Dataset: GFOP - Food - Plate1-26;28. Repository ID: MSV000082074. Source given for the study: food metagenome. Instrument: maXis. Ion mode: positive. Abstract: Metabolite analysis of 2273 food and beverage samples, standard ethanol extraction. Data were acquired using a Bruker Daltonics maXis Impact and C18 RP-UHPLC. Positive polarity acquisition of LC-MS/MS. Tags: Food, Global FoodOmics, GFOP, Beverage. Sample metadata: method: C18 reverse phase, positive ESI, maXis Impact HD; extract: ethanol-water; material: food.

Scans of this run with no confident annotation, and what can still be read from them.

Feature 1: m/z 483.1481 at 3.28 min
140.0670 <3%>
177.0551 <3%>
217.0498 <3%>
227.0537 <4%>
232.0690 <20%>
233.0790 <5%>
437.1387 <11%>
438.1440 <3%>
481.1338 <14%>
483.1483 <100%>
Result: Composition C20H28NaO12+; not identified further. A better scan would help confirm this.

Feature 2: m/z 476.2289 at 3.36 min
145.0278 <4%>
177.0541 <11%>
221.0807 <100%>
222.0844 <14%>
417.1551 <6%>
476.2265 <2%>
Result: Tentative composition C25H34NO8+.
Annotated peaks: m/z 145.0278 C9H5O2+ | m/z 177.0541 C10H9O3+ | m/z 221.0807 C12H13O4+ | m/z 417.1551 C22H25O8+ (C3H9N lost) | m/z 476.2265 C25H34NO8+ (precursor)

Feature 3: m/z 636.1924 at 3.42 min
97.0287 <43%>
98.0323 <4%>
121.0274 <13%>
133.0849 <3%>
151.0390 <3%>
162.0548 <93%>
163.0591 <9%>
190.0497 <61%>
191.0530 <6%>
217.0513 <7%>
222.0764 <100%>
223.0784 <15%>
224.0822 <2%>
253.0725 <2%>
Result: Tentative composition C29H34NO15+.
Annotated peaks: m/z 97.0287 C5H5O2+ | m/z 162.0548 C9H8NO2+ | m/z 190.0497 C10H8NO3+ | m/z 222.0764 C11H12NO4+

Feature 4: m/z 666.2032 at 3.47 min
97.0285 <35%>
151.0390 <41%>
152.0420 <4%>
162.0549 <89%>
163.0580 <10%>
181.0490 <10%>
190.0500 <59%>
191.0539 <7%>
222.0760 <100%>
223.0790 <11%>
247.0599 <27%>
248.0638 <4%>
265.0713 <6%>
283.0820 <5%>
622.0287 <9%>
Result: C30H36NO16+; most likely C30H35NO16 as [M+H]+. No structure assigned.
Annotated peaks: m/z 97.0285 C5H5O2+ | m/z 151.0390 C8H7O3+ | m/z 162.0549 C9H8NO2+ | m/z 181.0490 C9H9O4+ | m/z 190.0500 C10H8NO3+ | m/z 222.0760 C11H12NO4+ | m/z 247.0599 C13H11O5+ | m/z 265.0713 C13H13O6+ | m/z 283.0820 C13H15O7+

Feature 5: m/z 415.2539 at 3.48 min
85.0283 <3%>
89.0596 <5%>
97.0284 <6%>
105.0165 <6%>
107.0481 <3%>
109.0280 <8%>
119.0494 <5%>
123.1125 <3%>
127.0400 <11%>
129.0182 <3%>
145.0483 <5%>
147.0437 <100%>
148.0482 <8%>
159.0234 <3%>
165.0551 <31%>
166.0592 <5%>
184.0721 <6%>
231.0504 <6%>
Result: Likely Nonaethylene glycol, OCCOCCOCCOCCOCCOCCOCCOCCOCCO (C18H38O10, [M+H]+). A better scan would help confirm this.
Ranked candidates for C18H38O10 [M+H]+: 85% Nonaethylene glycol, OCCOCCOCCOCCOCCOCCOCCOCCOCCO | 15% something else
Annotated peaks: m/z 89.0596 C4H9O2+ (piece *CCOCCO) | m/z 97.0284 C5H5O2+ | m/z 109.0280 C6H5O2+ | m/z 119.0494 C8H7O+ | m/z 147.0437 C9H7O2+ | m/z 165.0551 C9H9O3+

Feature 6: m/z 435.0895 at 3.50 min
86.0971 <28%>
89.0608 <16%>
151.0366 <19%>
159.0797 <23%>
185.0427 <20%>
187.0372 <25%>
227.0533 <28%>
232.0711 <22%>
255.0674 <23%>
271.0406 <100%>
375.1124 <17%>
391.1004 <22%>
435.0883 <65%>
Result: Precursor loses CO2 to 391.1004. Small ions: 86.0971 C5H12N+.

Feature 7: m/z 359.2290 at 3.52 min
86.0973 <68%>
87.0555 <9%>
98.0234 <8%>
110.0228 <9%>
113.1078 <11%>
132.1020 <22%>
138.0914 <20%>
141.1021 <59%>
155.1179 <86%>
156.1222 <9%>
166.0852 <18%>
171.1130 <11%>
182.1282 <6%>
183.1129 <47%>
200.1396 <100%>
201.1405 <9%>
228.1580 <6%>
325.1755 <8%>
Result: C16H31N4O5+; most likely C16H30N4O5 as [M+H]+. No structure assigned.
Ranked candidates for C16H30N4O5 [M+H]+: 30% Asn-Leu-Leu, CC(C)CC(NC(=O)C(CC(C)C)NC(=O)C(N)CC(N)=O)C(=O)O | 70% something else
Annotated peaks: m/z 86.0973 C5H12N+ | m/z 87.0555 C3H7N2O+ | m/z 98.0234 C4H4NO2+ | m/z 110.0228 C5H4NO2+ | m/z 113.1078 C6H13N2+ | m/z 132.1020 C6H14NO2+ | m/z 138.0914 C8H12NO+ | m/z 141.1021 C7H13N2O+ | m/z 155.1179 C8H15N2O+ | m/z 166.0852 C7H10N4O+• | m/z 171.1130 C8H15N2O2+ | m/z 182.1282 C9H16N3O+ | m/z 183.1129 C9H15N2O2+ | m/z 200.1396 C9H18N3O2+

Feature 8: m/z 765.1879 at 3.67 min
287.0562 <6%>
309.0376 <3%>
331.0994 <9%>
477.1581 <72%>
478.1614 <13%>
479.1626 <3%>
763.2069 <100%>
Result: Composition C32H38NaO20+; not identified further. A better scan would help confirm this.

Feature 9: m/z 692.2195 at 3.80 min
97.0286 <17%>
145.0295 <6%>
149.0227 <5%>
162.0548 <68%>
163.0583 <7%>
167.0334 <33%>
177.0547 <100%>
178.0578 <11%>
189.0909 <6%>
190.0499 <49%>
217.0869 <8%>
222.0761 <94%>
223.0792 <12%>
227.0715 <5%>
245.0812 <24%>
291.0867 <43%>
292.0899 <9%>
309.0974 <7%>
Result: Tentative composition C32H38NO16+.
Annotated peaks: m/z 97.0286 C5H5O2+ | m/z 149.0227 C8H5O3+ | m/z 162.0548 C9H8NO2+ | m/z 167.0334 C8H7O4+ | m/z 177.0547 C10H9O3+ | m/z 189.0909 C12H13O2+ | m/z 190.0499 C10H8NO3+ | m/z 217.0869 C13H13O3+ | m/z 222.0761 C11H12NO4+ | m/z 245.0812 C14H13O4+ | m/z 291.0867 C15H15O6+ | m/z 309.0974 C15H17O7+

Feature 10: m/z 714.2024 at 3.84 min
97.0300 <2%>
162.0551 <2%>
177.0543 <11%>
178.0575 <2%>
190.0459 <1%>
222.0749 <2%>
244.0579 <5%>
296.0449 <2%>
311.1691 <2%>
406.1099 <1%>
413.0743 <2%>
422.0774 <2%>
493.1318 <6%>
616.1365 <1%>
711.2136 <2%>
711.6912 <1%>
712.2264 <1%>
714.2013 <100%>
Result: Tentative composition C32H37NNaO16+. This ion alone may not settle the call.
Annotated peaks: m/z 162.0551 C9H8NO2+ | m/z 177.0543 C10H9O3+ | m/z 244.0579 C11H11NNaO4+ | m/z 296.0449 C5H14NO13+ | m/z 311.1691 C13H27O8+ | m/z 406.1099 C17H21NNaO9+ | m/z 413.0743 C20H15NO9+• | m/z 422.0774 C11H20NO16+ | m/z 493.1318 C21H26NaO12+ | m/z 714.2013 C32H37NNaO16+ (precursor)

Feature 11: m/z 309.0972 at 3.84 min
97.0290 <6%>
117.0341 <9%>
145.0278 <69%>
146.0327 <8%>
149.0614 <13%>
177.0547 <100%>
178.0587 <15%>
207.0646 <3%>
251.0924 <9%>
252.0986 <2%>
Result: C15H17O7+; most likely C15H16O7 as [M+H]+. No structure assigned.
Annotated peaks: m/z 97.0290 C5H5O2+ | m/z 117.0341 C8H5O+ | m/z 145.0278 C9H5O2+ | m/z 177.0547 C10H9O3+ | m/z 251.0924 C13H15O5+ (C2H2O2 lost)

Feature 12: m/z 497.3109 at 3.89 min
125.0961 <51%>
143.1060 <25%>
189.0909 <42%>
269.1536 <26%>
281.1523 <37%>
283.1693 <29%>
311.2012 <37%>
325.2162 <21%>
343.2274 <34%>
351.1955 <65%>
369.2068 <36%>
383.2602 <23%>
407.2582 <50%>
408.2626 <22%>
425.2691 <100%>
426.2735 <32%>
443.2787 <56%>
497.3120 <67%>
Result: C27H45O8+; most likely C27H44O8 as [M+H]+. No structure assigned. Class: Steroids and steroid derivatives.
Ranked candidates for C27H44O8 [M+H]+: 10% Turkesterone, CC(C)(O)CCC(O)C(C)(O)C1CCC2(O)C3=CC(=O)C4CC(O)C(O)CC4(C)C3C(O)CC12C | 6% CC(C)(O)CCC(O)C(C)(O)C1CCC2(O)C3=CC(=O)C4(O)CC(O)C(O)CC4(C)C3CCC12C | 84% something else
Annotated peaks: m/z 125.0961 C8H13O+ | m/z 143.1060 C8H15O2+ | m/z 189.0909 C12H13O2+ | m/z 269.1536 C18H21O2+ | m/z 407.2582 C27H35O3+ (H10O5 lost) | m/z 425.2691 C27H37O4+ (H8O4 lost) | m/z 443.2787 C27H39O5+ (3 H2O lost) | m/z 497.3120 C27H45O8+ (precursor)

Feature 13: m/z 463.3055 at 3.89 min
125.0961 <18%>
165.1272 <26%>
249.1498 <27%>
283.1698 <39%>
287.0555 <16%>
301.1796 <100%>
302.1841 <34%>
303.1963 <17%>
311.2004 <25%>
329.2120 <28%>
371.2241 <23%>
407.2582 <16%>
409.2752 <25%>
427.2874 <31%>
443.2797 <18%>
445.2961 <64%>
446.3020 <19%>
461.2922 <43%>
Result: [M+H-H2O]+ of C27H44O7; a weak lead is Ecdysterone, CC(C)(O)CCC(O)C(C)(O)C1CCC2(O)C3=CC(=O)C4CC(O)C(O)CC4(C)C3CCC12C or something close to it.

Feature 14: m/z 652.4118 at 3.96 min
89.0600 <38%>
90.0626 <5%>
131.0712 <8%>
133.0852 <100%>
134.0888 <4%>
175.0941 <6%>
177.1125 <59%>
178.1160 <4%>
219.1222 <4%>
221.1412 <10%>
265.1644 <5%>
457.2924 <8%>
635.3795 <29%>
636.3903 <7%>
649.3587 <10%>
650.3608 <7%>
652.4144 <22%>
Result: Likely HO-PEG14-OH, OCCOCCOCCOCCOCCOCCOCCOCCOCCOCCOCCOCCOCCOCCO (C28H58O15, [M+NH4]+).
Ranked candidates for C28H58O15 [M+NH4]+: 85% HO-PEG14-OH, OCCOCCOCCOCCOCCOCCOCCOCCOCCOCCOCCOCCOCCOCCO | 15% something else
Annotated peaks: m/z 89.0600 C4H9O2+ (piece *CCOCCO) | m/z 131.0712 C6H11O3+ | m/z 133.0852 C6H13O3+ (piece *CCOCCOCCO) | m/z 177.1125 C8H17O4+ (piece *CCOCCOCCOCCO) | m/z 265.1644 C12H25O6+ (piece *CCOCCOCCOCCOCCOCCO) | m/z 652.4144 C28H62NO15+ (precursor)

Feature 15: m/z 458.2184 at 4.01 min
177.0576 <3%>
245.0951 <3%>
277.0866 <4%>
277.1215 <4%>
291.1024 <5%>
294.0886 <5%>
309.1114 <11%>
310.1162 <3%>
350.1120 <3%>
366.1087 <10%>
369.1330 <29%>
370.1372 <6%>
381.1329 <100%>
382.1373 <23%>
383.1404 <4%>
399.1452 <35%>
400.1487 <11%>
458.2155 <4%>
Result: Precursor loses C3H9N to 399.1452.

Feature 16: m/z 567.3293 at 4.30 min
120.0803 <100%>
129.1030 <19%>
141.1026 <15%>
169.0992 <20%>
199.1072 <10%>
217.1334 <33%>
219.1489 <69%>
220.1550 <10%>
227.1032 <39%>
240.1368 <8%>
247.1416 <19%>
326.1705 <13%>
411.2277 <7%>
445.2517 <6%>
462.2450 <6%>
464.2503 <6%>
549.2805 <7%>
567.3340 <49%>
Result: Small ions: 141.1026 C7H13N2O+, 120.0803 C8H10N+.

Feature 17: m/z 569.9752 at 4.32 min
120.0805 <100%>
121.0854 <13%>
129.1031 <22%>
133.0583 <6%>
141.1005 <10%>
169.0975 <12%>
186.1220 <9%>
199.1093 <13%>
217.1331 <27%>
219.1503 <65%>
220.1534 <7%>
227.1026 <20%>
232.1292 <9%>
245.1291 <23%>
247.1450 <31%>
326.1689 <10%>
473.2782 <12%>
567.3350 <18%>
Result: Small ions: 169.0975 C8H13N2O2+, 120.0805 C8H10N+.

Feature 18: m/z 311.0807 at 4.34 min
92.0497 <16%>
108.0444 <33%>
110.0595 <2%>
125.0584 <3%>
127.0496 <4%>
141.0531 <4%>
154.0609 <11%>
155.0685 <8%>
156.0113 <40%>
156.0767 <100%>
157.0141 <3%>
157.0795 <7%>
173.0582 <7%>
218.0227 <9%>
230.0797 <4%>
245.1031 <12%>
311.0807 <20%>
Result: Likely Sulfadimethoxine, COc1cc(NS(=O)(=O)c2ccc(N)cc2)nc(OC)n1 (C12H14N4O4S, [M+H]+).
Ranked candidates for C12H14N4O4S [M+H]+: 79% Sulfadimethoxine, COc1cc(NS(=O)(=O)c2ccc(N)cc2)nc(OC)n1 | 9% sulphamoprine, COc1cc(OC)nc(NS(=O)(=O)c2ccc(N)cc2)n1 | 5% Sulfadoxine, COc1ncnc(NS(=O)(=O)c2ccc(N)cc2)c1OC | 7% something else
Annotated peaks: m/z 92.0497 C6H6N+ (piece *c1ccc(N)cc1) | m/z 108.0444 C6H6NO+ | m/z 154.0609 C6H8N3O2+ (piece *Nc1cc(OC)nc(OC)n1) | m/z 156.0113 C6H6NO2S+ (piece *S(=O)(=O)c1ccc(N)cc1) | m/z 156.0767 C6H10N3O2+ (piece *Nc1cc(OC)nc(OC)n1) | m/z 218.0227 C6H8N3O4S+ (piece *S(=O)(=O)Nc1cc(OC)nc(OC)n1) | m/z 245.1031 C12H13N4O2+ (H2O2S lost) | m/z 311.0807 C12H15N4O4S+ (precursor)

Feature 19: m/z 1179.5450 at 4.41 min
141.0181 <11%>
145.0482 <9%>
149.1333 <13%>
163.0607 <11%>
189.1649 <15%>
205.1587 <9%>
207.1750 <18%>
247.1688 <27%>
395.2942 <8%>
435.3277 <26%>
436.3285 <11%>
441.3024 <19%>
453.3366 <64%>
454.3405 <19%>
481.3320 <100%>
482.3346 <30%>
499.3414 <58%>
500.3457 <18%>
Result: C55H87O27+; most likely C55H86O27 as [M+H]+. No structure assigned.
Annotated peaks: m/z 141.0181 C6H5O4+ | m/z 149.1333 C11H17+ | m/z 163.0607 C6H11O5+ | m/z 205.1587 C14H21O+ | m/z 207.1750 C14H23O+ | m/z 247.1688 C16H23O2+ | m/z 395.2942 C27H39O2+ | m/z 435.3277 C30H43O2+ | m/z 453.3366 C30H45O3+ | m/z 481.3320 C31H45O4+ | m/z 499.3414 C31H47O5+

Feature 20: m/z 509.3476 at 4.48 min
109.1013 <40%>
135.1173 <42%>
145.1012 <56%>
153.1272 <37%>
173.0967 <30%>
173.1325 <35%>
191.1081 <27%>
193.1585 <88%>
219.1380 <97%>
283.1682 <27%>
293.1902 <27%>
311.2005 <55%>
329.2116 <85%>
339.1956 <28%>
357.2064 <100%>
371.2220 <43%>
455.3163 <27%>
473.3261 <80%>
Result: C29H49O7+; most likely C29H48O7 as [M+H]+. No structure assigned.
Ranked candidates for C29H48O7 [M+H]+: 7% Rapisterone C, CCC(CC(O)C(C)(O)C1CCC2(O)C3=CC(=O)C4CC(O)C(O)CC4(C)C3CCC12C)C(C)(C)O | 3% CC(C)C(CC(O)C(C)(O)C1CCC2(O)C3=CC(=O)C4CC(O)C(O)CC4(C)C3CCC12C)C(C)O | 90% something else
Annotated peaks: m/z 109.1013 C8H13+ | m/z 135.1173 C10H15+ | m/z 145.1012 C11H13+ | m/z 153.1272 C10H17O+ | m/z 173.0967 C12H13O+ | m/z 173.1325 C13H17+ | m/z 193.1585 C13H21O+ | m/z 219.1380 C14H19O2+ | m/z 455.3163 C29H43O4+ (3 H2O lost) | m/z 473.3261 C29H45O5+ (2 H2O lost)

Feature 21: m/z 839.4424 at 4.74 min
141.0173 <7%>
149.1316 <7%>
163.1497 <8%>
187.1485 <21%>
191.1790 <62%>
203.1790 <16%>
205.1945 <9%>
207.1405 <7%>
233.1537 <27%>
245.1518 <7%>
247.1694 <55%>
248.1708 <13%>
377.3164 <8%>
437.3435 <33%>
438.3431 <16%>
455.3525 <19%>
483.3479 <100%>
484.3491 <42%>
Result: Likely Talinumoside I, COC(=O)C1(C)CCC2(C(=O)OC3OC(CO)C(O)C(O)C3O)CCC3(C)C(=CCC4C5(C)CCC(OC6OC(C(=O)O)C(O)C(O)C6O)C(C)(C)C5CCC43C)C2C1 or a close isomer (C43H66O16, [M+H]+).
Ranked candidates for C43H66O16 [M+H]+: 10% Talinumoside I, COC(=O)C1(C)CCC2(C(=O)OC3OC(CO)C(O)C(O)C3O)CCC3(C)C(=CCC4C5(C)CCC(OC6OC(C(=O)O)C(O)C(O)C6O)C(C)(C)C5CCC43C)C2C1 | 90% something else
Annotated peaks: m/z 141.0173 C6H5O4+ | m/z 149.1316 C11H17+ | m/z 187.1485 C14H19+ | m/z 191.1790 C14H23+ | m/z 203.1790 C15H23+ | m/z 205.1945 C15H25+ | m/z 233.1537 C15H21O2+ | m/z 247.1694 C16H23O2+ | m/z 455.3525 C30H47O3+ | m/z 483.3479 C31H47O4+

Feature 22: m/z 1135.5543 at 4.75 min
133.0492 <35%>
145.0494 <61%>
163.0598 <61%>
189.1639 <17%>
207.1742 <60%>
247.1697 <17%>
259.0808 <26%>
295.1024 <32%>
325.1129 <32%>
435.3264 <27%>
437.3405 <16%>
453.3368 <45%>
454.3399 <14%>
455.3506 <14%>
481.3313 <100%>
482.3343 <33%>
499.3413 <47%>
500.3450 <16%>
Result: [M+H]+ of C54H86O25; a weak lead is COC(=O)C1(C)CCC2(C(=O)OC3OC(CO)C(O)C(O)C3O)CCC3(C)C(=CCC4C5(C)CCC(OC6OCC(O)C(OC7OC(CO)C(O)C(O)C7OC7OC(CO)C(O)C(O)C7O)C6O)C(C)(CO)C5CCC43C)C2C1 or something close to it. Class: Prenol lipids.
Annotated peaks: m/z 133.0492 C5H9O4+ | m/z 145.0494 C6H9O4+ | m/z 163.0598 C6H11O5+ | m/z 189.1639 C14H21+ | m/z 207.1742 C14H23O+ | m/z 247.1697 C16H23O2+ | m/z 259.0808 C11H15O7+ | m/z 295.1024 C11H19O9+ | m/z 325.1129 C12H21O10+ | m/z 435.3264 C30H43O2+ | m/z 437.3405 C30H45O2+ | m/z 453.3368 C30H45O3+ | m/z 455.3506 C30H47O3+ | m/z 481.3313 C31H45O4+ | m/z 499.3413 C31H47O5+

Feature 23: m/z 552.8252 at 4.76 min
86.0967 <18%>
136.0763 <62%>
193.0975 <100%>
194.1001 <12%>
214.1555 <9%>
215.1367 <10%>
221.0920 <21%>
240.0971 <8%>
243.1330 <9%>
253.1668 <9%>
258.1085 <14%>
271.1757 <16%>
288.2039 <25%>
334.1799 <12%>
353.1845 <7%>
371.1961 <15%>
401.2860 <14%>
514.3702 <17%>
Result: Small ions: 136.0763 C8H10NO+, 86.0967 C5H12N+.

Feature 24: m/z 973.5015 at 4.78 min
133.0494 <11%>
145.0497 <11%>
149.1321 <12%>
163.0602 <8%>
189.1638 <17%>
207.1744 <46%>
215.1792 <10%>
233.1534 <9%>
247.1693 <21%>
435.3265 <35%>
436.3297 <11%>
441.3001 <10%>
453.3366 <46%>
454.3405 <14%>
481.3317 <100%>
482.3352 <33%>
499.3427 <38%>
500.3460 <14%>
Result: [M+H]+ of C48H76O20; a weak lead is COC(=O)C1(C)CCC2(C(=O)OC3OC(CO)C(O)C(O)C3O)CCC3(C)C(=CCC4C5(C)CCC(OC6OCC(O)C(OC7OC(CO)C(O)C(O)C7O)C6O)C(C)(CO)C5CCC43C)C2C1 or something close to it.
Ranked candidates for C48H76O20 [M+H]+: 15% Esculentoside L, COC(=O)C1(C)CCC2(C(=O)OC3OC(CO)C(O)C(O)C3O)CCC3(C)C(=CCC4C5(C)CCC(OC6OCC(OC7OC(CO)C(O)C(O)C7O)C(O)C6O)C(C)(CO)C5CCC43C)C2C1 | 3% COC(=O)C1(C)CCC2(C(=O)OC3OC(CO)C(O)C(O)C3O)CCC3(C)C(=CCC4C5(C)CCC(OC6OCC(O)C(OC7OC(CO)C(O)C(O)C7O)C6O)C(C)(CO)C5CCC43C)C2C1 | 3% COC(=O)C1(C)CCC2(C(=O)OC3OC(CO)C(O)C(O)C3O)CCC3(C)C(=CCC4C5(C)CCC(OC6OCC(O)C(O)C6OC6OC(CO)C(O)C(O)C6O)C(C)(CO)C5CCC43C)C2C1 | 79% something else
Annotated peaks: m/z 133.0494 C5H9O4+ | m/z 145.0497 C6H9O4+ | m/z 149.1321 C11H17+ | m/z 163.0602 C6H11O5+ | m/z 189.1638 C14H21+ | m/z 207.1744 C14H23O+ | m/z 215.1792 C16H23+ | m/z 233.1534 C15H21O2+ | m/z 247.1693 C16H23O2+ | m/z 435.3265 C30H43O2+ | m/z 441.3001 C28H41O4+ | m/z 453.3366 C30H45O3+ | m/z 481.3317 C31H45O4+ | m/z 499.3427 C31H47O5+

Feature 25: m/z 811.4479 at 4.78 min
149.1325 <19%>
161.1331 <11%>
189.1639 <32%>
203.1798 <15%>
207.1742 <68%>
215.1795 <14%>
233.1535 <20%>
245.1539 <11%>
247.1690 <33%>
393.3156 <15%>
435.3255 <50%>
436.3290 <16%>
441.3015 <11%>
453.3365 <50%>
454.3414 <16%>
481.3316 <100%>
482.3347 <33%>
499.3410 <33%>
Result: [M+H]+ of C42H66O15; a weak lead is Esculentoside C, COC(=O)C1(C)CCC2(C(=O)O)CCC3(C)C(=CCC4C5(C)CCC(OC6OCC(OC7OC(CO)C(O)C(O)C7O)C(O)C6O)C(C)(CO)C5CCC43C)C2C1 or something close to it.
Ranked candidates for C42H66O15 [M+H]+: 13% Esculentoside C, COC(=O)C1(C)CCC2(C(=O)O)CCC3(C)C(=CCC4C5(C)CCC(OC6OCC(OC7OC(CO)C(O)C(O)C7O)C(O)C6O)C(C)(CO)C5CCC43C)C2C1 | 13% COC(=O)C1(C)CCC2(C(=O)OC3OC(CO)C(O)C(O)C3O)CCC3(C)C(=CCC4C5(C)CCC(OC6OCC(O)C(O)C6O)C(C)(CO)C5CCC43C)C2C1 | 7% COC(=O)C1(C)CCC2(C(=O)O)CCC3(C)C(=CCC4C5(C)CCC(OC6OCC(O)C(O)C6OC6OC(CO)C(O)C(O)C6O)C(C)(CO)C5CCC43C)C2C1 | 67% something else
Annotated peaks: m/z 149.1325 C11H17+ | m/z 161.1331 C12H17+ | m/z 189.1639 C14H21+ | m/z 203.1798 C15H23+ | m/z 207.1742 C14H23O+ | m/z 215.1795 C16H23+ | m/z 233.1535 C15H21O2+ | m/z 245.1539 C16H21O2+ | m/z 247.1690 C16H23O2+ | m/z 393.3156 C28H41O+ | m/z 435.3255 C30H43O2+ | m/z 441.3015 C28H41O4+ | m/z 453.3365 C30H45O3+ | m/z 481.3316 C31H45O4+ | m/z 499.3410 C31H47O5+
